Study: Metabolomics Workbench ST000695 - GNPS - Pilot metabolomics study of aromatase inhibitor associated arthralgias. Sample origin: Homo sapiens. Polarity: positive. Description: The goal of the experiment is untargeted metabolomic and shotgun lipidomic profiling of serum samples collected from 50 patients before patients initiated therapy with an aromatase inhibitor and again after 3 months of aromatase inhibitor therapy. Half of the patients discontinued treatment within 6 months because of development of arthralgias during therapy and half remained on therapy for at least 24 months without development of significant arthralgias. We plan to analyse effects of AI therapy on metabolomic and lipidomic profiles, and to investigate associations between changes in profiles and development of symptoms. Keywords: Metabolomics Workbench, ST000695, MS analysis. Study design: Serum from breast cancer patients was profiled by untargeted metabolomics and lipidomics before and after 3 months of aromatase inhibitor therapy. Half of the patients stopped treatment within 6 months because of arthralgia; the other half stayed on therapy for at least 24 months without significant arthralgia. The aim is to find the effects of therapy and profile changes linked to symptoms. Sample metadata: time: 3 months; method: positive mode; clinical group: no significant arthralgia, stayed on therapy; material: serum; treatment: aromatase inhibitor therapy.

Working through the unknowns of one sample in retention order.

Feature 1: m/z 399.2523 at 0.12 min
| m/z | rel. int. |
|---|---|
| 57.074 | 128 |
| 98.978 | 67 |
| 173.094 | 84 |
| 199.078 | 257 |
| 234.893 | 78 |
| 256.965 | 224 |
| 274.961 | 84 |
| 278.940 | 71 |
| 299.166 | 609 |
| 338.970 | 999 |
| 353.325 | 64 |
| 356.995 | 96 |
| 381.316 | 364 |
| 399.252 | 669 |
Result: Best ion formula, uncertain: C18H40O7P+. Some main peaks are unassigned, so the spectrum may be mixed.

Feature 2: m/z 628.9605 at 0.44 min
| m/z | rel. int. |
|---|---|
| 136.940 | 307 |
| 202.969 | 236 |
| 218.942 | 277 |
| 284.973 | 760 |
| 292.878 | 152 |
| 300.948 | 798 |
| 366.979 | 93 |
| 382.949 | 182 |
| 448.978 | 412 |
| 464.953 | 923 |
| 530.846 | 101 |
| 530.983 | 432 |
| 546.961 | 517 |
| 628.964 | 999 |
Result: Reads as inorganic or metal-containing ion. (p = 0.80)

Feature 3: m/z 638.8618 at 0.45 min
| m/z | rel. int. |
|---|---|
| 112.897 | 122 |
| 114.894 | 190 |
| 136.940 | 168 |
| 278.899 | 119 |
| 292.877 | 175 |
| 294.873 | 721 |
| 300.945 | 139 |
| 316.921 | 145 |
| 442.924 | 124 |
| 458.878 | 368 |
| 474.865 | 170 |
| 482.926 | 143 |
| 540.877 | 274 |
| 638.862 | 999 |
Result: Reads as inorganic or metal-containing ion. (p = 0.80)

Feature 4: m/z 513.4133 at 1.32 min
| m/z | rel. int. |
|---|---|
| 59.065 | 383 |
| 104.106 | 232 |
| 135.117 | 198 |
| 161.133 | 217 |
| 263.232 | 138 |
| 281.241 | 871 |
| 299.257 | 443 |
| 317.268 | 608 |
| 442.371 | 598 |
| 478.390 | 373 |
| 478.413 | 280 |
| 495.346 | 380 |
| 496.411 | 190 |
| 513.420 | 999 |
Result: Best ion formula, uncertain: C30H57O6+. Another ion of the same compound would help confirm this.

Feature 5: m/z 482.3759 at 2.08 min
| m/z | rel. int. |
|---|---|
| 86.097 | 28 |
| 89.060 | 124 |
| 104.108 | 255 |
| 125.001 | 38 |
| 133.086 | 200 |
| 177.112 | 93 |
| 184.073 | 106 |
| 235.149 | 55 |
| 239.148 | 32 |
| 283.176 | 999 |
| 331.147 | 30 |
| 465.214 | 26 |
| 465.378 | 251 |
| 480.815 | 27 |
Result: Low-mass fragments fit 104.108 C5H14NO+, 89.060 C4H9O2+.

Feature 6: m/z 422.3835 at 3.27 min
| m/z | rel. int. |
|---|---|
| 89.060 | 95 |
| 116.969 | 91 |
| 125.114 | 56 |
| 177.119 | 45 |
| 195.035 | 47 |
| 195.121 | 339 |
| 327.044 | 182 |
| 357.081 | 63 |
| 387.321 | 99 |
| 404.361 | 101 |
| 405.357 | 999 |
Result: Best ion formula, uncertain: C23H52NO5+. The call may need more than this one scan. (p = 0.58).
Assigned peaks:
  405.357 C23H49O5+ loss of NH3
Chance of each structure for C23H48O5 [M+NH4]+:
  2-[2-[2-(2-pentadecoxyethoxy)ethoxy]ethoxy]ethanol, CCCCCCCCCCCCCCCOCCOCCOCCOCCO, p=26%
  something else, p=74%

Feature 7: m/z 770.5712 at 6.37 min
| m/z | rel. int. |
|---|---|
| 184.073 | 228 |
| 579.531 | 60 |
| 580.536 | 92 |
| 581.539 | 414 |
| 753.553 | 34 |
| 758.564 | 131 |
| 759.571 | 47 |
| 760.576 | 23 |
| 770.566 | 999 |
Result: Best ion formula, uncertain: C40H83NO10P+. What was isolated is the M+2 isotope of that ion. (p = 0.53)

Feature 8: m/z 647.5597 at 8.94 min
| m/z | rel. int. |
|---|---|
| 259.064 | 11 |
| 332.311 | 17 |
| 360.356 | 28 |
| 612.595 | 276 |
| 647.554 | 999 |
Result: Best ion formula, uncertain: C39H76NaO5+.

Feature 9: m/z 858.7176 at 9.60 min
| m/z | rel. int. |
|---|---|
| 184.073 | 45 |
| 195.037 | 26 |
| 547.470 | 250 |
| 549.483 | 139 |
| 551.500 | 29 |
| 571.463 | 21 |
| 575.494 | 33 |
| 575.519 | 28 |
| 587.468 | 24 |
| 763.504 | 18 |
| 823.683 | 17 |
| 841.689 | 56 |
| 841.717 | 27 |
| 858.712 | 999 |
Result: Best ion formula, uncertain: C53H96NO7+.
Assigned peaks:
  547.470 C35H63O4+
  551.500 C35H67O4+
  571.463 C33H63O7+
  575.494 C33H67O7+
  587.468 C37H63O5+
  823.683 C53H91O6+ loss of H2O + NH3
  841.689 C53H93O7+ loss of NH3
  858.712 precursor

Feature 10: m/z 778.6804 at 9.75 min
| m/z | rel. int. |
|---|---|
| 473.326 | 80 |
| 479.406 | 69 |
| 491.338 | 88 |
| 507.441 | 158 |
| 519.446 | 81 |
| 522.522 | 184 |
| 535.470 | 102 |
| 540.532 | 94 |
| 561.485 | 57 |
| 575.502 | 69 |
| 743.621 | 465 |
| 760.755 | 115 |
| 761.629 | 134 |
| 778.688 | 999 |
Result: Ion formula C48H92NO6+; adduct and structure open.

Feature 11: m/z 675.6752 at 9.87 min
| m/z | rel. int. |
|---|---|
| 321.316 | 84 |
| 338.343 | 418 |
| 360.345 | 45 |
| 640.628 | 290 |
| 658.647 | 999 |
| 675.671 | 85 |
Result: Best ion formula, uncertain: C44H87N2O2+. Another ion of the same compound would help confirm this. (p = 0.59).
Assigned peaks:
  321.316 C22H41O+
  338.343 C22H44NO+
  658.647 C44H84NO2+ loss of NH3
  675.671 precursor

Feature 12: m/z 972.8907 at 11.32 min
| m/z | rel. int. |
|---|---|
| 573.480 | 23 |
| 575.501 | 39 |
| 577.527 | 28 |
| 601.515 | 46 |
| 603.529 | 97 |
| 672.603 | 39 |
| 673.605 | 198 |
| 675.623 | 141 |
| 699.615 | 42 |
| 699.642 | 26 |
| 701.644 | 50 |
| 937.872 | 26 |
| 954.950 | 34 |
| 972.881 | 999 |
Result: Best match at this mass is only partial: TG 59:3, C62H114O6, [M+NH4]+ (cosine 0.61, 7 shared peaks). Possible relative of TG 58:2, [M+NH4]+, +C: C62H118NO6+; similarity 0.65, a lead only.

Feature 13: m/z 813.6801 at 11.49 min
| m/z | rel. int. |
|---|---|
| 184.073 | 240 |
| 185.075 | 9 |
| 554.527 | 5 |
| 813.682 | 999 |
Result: Probably SM 42:2;O2, C47H93N2O6P, as [M+H]+. (p = 0.82).
Assigned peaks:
  184.073 C5H15NO4P+
  813.682 precursor

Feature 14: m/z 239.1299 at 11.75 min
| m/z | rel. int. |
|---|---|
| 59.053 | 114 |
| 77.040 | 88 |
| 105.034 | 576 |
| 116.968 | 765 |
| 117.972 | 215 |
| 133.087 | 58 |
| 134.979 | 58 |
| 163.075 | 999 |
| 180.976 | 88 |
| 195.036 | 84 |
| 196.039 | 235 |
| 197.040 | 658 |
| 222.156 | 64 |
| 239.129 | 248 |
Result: C13H19O4+; most likely C13H18O4 as [M+H]+. No structure assigned.

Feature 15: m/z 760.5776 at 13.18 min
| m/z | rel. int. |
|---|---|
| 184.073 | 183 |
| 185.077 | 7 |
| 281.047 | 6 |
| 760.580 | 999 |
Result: C42H83NO8P+; most likely C42H82NO8P as [M+H]+. No structure assigned. (p = 0.82).
Assigned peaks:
  184.073 C5H15NO4P+
  760.580 precursor
